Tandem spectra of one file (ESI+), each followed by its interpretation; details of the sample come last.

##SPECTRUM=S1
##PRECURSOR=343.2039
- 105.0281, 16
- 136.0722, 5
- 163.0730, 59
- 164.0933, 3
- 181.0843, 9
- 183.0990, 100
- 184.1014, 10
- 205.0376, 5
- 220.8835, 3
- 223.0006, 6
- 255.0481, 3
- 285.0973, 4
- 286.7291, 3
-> Candidate ion formulas, none certain: C17H31N2O3S+ 0.19. Observed at 89 s.

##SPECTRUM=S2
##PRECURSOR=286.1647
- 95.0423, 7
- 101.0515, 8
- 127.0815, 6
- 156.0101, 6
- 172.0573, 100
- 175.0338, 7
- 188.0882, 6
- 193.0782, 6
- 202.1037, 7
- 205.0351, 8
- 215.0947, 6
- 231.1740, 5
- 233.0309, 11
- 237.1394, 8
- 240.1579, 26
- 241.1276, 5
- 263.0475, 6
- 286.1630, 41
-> Composition C14H24NO5+; not identified further. This scan alone may not settle the call. Some main peaks are unassigned, so the spectrum may be mixed. Observed at 147 s.

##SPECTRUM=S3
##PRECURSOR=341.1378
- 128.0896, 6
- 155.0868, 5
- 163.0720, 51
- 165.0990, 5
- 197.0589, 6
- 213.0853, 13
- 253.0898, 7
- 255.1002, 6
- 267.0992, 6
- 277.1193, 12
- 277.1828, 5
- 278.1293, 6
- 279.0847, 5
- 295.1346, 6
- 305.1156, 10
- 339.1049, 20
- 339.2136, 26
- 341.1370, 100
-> Mass differences fit 2 H2O to 305.1156, CH2O2 + H2O to 277.1193. Observed at 194 s.

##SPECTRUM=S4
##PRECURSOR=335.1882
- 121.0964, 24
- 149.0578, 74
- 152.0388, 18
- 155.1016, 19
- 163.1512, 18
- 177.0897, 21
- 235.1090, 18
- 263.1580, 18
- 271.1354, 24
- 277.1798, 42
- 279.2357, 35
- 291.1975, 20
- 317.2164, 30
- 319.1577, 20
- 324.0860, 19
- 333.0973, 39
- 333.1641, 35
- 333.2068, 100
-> Mass differences fit CO2 to 291.1975. Observed at 196 s.

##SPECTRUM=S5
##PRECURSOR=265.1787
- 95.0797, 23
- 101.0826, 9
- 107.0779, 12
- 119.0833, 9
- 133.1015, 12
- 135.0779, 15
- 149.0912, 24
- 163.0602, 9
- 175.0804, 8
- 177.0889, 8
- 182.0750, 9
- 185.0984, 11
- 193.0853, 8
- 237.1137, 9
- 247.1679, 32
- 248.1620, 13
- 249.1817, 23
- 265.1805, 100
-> Ion formula probably C16H25O3+. Observed at 200 s.

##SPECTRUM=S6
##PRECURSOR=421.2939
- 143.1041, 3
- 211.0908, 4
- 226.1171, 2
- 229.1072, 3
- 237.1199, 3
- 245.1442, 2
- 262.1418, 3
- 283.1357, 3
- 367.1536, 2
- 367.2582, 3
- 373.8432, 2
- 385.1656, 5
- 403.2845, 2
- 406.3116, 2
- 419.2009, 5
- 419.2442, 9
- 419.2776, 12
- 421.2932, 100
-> Mass differences fit H2O to 403.2845, 3 H2O to 367.2582. Observed at 216 s.

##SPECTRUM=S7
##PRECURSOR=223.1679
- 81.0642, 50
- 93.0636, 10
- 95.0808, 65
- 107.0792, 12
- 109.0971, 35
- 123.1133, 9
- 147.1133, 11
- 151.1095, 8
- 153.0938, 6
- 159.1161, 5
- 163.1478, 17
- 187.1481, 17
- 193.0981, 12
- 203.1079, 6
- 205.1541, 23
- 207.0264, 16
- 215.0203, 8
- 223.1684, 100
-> Ion formula probably C14H23O2+. Observed at 217 s.

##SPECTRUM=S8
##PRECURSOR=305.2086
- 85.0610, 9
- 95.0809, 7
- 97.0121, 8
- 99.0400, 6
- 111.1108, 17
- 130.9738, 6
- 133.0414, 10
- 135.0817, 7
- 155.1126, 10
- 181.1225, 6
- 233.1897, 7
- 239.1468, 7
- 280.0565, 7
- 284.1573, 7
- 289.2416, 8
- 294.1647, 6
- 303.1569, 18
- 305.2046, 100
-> Composition C17H30NaO3+; not identified further. Another ion of the same compound would help confirm this. Observed at 222 s.

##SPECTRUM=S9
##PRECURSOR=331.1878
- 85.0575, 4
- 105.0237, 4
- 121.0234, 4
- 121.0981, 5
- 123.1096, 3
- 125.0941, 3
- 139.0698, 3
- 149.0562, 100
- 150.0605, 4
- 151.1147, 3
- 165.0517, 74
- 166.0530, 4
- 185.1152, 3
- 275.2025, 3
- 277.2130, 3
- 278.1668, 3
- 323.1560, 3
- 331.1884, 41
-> Ion formula probably C20H27O4+. This scan alone may not settle the call. Some main peaks are unassigned, so the spectrum may be mixed. Observed at 224 s.

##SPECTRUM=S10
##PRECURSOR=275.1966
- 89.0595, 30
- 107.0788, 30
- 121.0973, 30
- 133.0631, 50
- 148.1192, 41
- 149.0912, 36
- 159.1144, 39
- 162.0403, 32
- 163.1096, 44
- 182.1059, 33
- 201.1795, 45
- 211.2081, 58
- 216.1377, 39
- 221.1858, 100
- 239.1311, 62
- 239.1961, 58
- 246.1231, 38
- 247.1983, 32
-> Fragments with one fitting formula: 89.0595 C4H9O2+. Often a marker: 89.0595 (polyethylene glycol unit); isomers are possible. Observed at 230 s.

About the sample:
Source: Homo sapiens
Mass spectrometer: maXis
Material: skin
Clinical group: healthy
Dataset: DrugMetabolism
Keywords: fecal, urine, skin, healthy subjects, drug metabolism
